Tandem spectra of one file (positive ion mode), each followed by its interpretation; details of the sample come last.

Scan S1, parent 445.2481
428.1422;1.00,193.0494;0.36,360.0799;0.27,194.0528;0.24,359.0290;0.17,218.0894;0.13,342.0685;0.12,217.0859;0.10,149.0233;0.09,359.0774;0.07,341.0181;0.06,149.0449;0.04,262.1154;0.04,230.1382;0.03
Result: Reads as siloxane background ion. A better scan would help confirm this. It comes off at 9.6 min.

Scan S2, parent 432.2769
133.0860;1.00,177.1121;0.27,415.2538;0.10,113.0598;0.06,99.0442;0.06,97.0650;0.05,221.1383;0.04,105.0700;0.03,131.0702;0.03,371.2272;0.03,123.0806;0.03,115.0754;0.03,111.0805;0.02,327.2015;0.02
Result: Tentative formulas, best first: C22H42NO5S+, score 0.63; C25H38NO5+, score 0.37. Assuming C22H42NO5S+: peaks explained: 415.2538 C22H39O5S+, 113.0598 C6H9O2+, 99.0442 C5H7O2+, 97.0650 C6H9O+. It comes off at 3.0 min.

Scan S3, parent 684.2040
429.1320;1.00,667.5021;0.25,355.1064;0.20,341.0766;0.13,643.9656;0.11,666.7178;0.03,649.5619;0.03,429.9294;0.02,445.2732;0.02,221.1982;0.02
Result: Reads as siloxane background ion. A better scan would help confirm this. It comes off at 5.4 min.

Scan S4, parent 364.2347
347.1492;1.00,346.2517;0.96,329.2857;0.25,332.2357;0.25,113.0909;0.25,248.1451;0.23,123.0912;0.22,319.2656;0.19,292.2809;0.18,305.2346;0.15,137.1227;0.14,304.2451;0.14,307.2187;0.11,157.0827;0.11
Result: By mass alone: 123.0912 C7H11N2+. It comes off at 5.1 min.

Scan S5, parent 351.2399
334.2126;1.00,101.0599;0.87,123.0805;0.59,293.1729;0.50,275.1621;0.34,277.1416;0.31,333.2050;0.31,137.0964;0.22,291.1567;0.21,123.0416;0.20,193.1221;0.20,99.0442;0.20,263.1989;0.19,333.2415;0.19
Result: Mass differences fit NH3 to 334.2126. Tentative formulas, best first: C18H31N4O3+, score 0.89. The first would be C18H30N4O3 as [M+H]+. Assuming C18H31N4O3+: assigned ions: 334.2126 C18H28N3O3+, 193.1221 C12H17O2+, 137.0964 C9H13O+, 123.0805 C8H11O+, 101.0599 C5H9O2+, 99.0442 C5H7O2+. It comes off at 6.0 min.

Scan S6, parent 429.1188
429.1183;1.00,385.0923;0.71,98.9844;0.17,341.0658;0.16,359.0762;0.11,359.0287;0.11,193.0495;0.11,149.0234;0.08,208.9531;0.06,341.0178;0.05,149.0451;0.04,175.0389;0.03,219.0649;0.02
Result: C22H21O9+; most likely C22H20O9 as [M+H]+. No structure assigned. Likely class: Carboxylic acids and derivatives. It comes off at 7.2 min.
Assigned peaks: 429.1183 = precursor; 385.0923 = C20H17O8+ (loss of C2H4O); 359.0762 = C18H15O8+ (loss of C4H6O); 341.0658 = C18H13O7+ (loss of C4H8O2); 193.0495 = C10H9O4+; 175.0389 = C10H7O3+; 149.0451 = C5H9O5+; 149.0234 = C8H5O3+
Ranked candidates for C22H20O9 [M+H]+: O=C1OCCOCCOC(=O)c2ccc(cc2)C(=O)OCCOC(=O)c2ccc1cc2: 0.40; O=C1OCCOCCOC(=O)c2cccc(c2)C(=O)OCCOC(=O)c2cccc1c2: 0.21; O=C1OCCOCCOC(=O)c2ccccc2C(=O)OCCOC(=O)c2ccccc21: 0.05; none of these: 0.34

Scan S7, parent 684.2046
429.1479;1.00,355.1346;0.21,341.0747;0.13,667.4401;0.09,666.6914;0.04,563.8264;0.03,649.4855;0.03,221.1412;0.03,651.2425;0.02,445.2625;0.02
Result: Reads as siloxane background ion. A better scan would help confirm this. It comes off at 11.4 min.

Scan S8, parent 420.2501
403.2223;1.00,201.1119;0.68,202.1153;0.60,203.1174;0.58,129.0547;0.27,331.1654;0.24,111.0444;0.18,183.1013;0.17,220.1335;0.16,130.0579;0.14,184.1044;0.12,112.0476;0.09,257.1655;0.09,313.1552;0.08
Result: Mass differences fit NH3 to 403.2223. By mass alone: 111.0444 C6H7O2+. It comes off at 7.2 min.

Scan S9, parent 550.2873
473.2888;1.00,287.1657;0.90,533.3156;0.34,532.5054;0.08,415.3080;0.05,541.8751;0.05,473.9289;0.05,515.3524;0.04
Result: Ion formula probably C25H44NO12+. A better scan would help confirm this. Some main peaks are unassigned, so the spectrum may be mixed. It comes off at 7.3 min.

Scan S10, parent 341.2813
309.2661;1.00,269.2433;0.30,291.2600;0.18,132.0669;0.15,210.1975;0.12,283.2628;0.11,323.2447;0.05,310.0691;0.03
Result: Tentative formulas, best first: C19H37N2O3+, score 0.28. It comes off at 9.1 min.

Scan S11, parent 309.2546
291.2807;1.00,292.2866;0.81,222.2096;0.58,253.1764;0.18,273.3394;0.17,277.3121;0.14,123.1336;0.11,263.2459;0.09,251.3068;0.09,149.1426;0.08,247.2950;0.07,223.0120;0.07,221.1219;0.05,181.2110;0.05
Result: Composition C18H33N2O2+; not identified further. A better scan would help confirm this. It comes off at 11.8 min.

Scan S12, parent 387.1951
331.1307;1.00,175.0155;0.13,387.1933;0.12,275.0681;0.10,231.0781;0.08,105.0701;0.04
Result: Mass differences fit C4H8 to 331.1307. Tentative formulas, best first: C19H32O6P+, score 0.11. It comes off at 9.5 min.

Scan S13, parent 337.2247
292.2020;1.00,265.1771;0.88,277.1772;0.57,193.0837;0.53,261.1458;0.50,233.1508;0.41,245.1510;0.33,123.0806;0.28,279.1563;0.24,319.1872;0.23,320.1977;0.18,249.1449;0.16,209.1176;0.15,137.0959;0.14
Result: Mass differences fit NH3 to 320.1977, CH3NO to 292.2020. It comes off at 5.6 min.

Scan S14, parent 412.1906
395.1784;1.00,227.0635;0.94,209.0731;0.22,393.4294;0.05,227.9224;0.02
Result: Composition C21H31ClNO5+; not identified further. A better scan would help confirm this. Some main peaks are unassigned, so the spectrum may be mixed. It comes off at 7.0 min.

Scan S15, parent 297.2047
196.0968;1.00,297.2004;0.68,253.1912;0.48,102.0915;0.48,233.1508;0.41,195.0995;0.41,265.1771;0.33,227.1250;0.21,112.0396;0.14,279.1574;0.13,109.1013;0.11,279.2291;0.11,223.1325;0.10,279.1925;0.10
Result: Mass differences fit CH4O to 265.1771. By mass alone: 109.1013 C8H13+. It comes off at 5.9 min.

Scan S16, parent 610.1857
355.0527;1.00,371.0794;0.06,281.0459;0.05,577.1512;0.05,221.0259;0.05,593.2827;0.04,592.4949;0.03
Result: Reads as siloxane background ion. A better scan would help confirm this. It comes off at 10.5 min.

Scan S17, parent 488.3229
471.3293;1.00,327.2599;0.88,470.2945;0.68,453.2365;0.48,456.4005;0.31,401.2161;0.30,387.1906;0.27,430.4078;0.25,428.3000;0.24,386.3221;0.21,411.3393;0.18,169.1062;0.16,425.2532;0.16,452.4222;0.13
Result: Mass differences fit C2H4O2 to 428.3000. It comes off at 7.2 min.

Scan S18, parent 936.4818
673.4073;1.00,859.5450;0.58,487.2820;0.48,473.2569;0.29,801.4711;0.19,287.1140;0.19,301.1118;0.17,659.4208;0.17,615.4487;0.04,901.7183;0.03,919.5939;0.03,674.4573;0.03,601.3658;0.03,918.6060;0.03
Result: Ion formula probably C44H74NO20+. A better scan would help confirm this. It comes off at 10.7 min.
Assigned peaks: 673.4073 = C34H59NO12+•; 659.4208 = C31H63O14+; 615.4487 = C34H63O9+; 487.2820 = C32H39O4+; 301.1118 = C10H21O10+; 287.1140 = C13H19O7+

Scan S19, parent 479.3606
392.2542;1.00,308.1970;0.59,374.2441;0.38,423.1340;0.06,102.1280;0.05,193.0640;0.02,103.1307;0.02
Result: By mass alone: 102.1280 C6H16N+. Tentative formulas, best first: C26H47N4O4+, score 0.12. It comes off at 10.0 min.

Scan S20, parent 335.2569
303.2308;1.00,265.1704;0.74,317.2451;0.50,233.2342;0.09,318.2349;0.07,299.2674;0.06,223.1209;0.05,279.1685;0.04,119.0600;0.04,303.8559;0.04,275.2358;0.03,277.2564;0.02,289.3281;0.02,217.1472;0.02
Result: Mass differences fit H2O to 317.2451, CH4O to 303.2308. It comes off at 12.0 min.

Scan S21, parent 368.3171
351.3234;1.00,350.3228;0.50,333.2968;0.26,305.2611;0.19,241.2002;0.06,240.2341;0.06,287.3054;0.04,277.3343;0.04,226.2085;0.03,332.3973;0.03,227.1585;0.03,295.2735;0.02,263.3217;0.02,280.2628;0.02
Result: Composition C22H42NO3+; not identified further. A better scan would help confirm this. Some main peaks are unassigned, so the spectrum may be mixed. It comes off at 11.7 min.

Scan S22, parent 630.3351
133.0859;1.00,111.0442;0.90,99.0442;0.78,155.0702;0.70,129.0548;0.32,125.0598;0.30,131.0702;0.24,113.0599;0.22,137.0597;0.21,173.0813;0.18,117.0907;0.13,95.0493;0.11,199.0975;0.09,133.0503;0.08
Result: Tentative formulas, best first: C27H52NO15+, score 0.58. Assuming C27H52NO15+: fragment formulas: 199.0975 C10H15O4+, 173.0813 C8H13O4+, 155.0702 C8H11O3+, 137.0597 C8H9O2+, 133.0859 C6H13O3+, 133.0503 C5H9O4+, 131.0702 C6H11O3+, 129.0548 C6H9O3+, 125.0598 C7H9O2+, 117.0907 C6H13O2+, 113.0599 C6H9O2+, 111.0442 C6H7O2+, 99.0442 C5H7O2+, 95.0493 C6H7O+. It comes off at 4.4 min.

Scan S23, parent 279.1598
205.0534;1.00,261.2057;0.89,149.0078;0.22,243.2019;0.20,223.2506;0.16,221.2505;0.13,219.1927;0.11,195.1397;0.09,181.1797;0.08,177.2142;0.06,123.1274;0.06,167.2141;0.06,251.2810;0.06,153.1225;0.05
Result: Composition C16H23O4+; not identified further. A better scan would help confirm this. Some main peaks are unassigned, so the spectrum may be mixed. It comes off at 11.5 min.

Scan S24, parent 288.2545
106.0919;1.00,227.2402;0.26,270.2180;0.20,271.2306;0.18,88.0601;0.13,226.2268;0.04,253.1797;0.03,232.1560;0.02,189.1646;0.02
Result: Composition C16H34NO3+; not identified further. A better scan would help confirm this. Some main peaks are unassigned, so the spectrum may be mixed. It comes off at 12.1 min.

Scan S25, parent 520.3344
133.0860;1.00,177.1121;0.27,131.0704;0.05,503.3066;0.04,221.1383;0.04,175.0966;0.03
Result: Likely undecaethylene glycol, OCCOCCOCCOCCOCCOCCOCCOCCOCCOCCOCCO (C22H46O12, [M+NH4]+). It comes off at 3.7 min.
Assigned peaks: 177.1121 = C8H17O4+ (*CCOCCOCCOCCO); 133.0860 = C6H13O3+ (*CCOCCOCCO); 131.0704 = C6H11O3+
Ranked candidates for C22H46O12 [M+NH4]+: undecaethylene glycol, OCCOCCOCCOCCOCCOCCOCCOCCOCCOCCOCCO: 0.87; none of these: 0.13

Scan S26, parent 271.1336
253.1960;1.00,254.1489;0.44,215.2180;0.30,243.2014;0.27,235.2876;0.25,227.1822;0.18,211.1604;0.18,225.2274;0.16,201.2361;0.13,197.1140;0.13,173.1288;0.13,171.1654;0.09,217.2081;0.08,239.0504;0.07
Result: Composition C17H19O3+; not identified further. A better scan would help confirm this. Some main peaks are unassigned, so the spectrum may be mixed. It comes off at 11.3 min.

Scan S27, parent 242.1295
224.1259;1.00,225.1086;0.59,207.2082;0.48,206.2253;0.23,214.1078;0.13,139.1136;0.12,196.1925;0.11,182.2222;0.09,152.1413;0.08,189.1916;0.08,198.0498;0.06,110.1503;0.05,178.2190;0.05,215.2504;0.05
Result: Ion formula probably C14H16N3O+. A better scan would help confirm this. Some main peaks are unassigned, so the spectrum may be mixed. It comes off at 10.3 min.

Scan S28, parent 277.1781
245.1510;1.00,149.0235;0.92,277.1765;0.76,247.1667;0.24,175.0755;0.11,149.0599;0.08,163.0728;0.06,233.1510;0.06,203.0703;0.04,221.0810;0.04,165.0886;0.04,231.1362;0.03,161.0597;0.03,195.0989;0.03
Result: Mass differences fit CH2O to 247.1667, CH4O to 245.1510. Tentative formulas, best first: C15H26NaO3+, score 0.12. It comes off at 7.5 min.

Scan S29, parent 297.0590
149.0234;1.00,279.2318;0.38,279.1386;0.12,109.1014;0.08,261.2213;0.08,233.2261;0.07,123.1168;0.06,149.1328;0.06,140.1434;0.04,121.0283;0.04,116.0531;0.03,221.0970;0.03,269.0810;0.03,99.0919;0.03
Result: Not annotated. It comes off at 11.0 min.

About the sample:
Source: Homo sapiens
Instrument: LTQ Orbitrap Velos
Method: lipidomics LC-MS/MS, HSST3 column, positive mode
Time: 0 h
Material: primary lung fibroblasts
Treatment: icMERS-CoV infection
Data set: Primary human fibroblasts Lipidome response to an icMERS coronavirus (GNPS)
